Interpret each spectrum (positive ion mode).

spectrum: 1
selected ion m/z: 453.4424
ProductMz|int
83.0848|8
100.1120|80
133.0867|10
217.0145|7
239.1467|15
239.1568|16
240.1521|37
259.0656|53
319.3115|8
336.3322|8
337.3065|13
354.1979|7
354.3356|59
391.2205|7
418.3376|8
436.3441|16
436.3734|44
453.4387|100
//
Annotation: Low-mass fragments fit 100.1120 C6H14N+, 83.0848 C6H11+. No confident formula. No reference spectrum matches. Elutes at 163 s.

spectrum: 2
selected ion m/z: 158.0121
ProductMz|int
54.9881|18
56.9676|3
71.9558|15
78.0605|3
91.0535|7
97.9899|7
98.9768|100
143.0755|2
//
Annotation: Likely inorganic or metal-containing ion. Elutes at 165 s.

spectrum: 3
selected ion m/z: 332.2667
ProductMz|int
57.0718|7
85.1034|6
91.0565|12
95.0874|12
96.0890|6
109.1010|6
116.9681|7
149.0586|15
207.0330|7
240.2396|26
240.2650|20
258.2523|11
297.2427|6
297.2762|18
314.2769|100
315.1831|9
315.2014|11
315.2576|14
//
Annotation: Low-mass fragments fit 109.1010 C8H13+. No confident formula. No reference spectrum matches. Elutes at 165 s.

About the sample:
Organism: Homo sapiens
Method: positive mode QTOF
Material: cultured liver cells
Strain: Huh-7
Dataset: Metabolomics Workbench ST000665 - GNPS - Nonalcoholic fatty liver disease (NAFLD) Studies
